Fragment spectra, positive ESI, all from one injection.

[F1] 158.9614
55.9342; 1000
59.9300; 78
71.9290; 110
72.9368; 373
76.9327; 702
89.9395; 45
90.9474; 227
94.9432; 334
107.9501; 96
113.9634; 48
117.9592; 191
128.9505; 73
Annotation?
Reads as inorganic or metal-containing ion. Estimated probability 0.80. Elutes at 675 s.

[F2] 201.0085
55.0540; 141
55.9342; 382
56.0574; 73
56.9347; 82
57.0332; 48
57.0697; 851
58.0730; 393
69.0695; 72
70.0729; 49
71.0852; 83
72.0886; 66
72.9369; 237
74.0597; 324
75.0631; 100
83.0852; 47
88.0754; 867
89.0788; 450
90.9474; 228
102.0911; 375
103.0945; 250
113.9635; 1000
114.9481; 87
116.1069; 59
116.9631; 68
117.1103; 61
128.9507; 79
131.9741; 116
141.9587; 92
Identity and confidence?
Probably not a sample metabolite as such: iron adduct ion, FeC6H11NO3+. Estimated probability 0.96. Elutes at 677 s.

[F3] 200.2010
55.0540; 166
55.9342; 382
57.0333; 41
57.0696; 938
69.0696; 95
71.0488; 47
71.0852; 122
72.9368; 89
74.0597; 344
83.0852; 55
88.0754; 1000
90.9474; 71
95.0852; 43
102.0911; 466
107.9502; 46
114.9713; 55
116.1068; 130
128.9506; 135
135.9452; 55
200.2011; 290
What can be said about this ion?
Fragment formulas: 116.1068 C6H14NO+, 102.0911 C5H12NO+, 88.0754 C4H10NO+, 74.0597 C3H8NO+, 57.0696 C4H9+, 55.0540 C4H7+. [M+H]+ of C12H25NO; probably Dodecanamide, CCCCCCCCCCCC(N)=O or a near isomer. Estimated probability 0.74. Elutes at 677 s.
Possible structures for C12H25NO [M+H]+ (probability): 0.74 Dodecanamide, CCCCCCCCCCCC(N)=O; 0.26 none of these

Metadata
Run details: method: Orbitrap ID-X, LC-MS/MS; run type: blank
Dataset: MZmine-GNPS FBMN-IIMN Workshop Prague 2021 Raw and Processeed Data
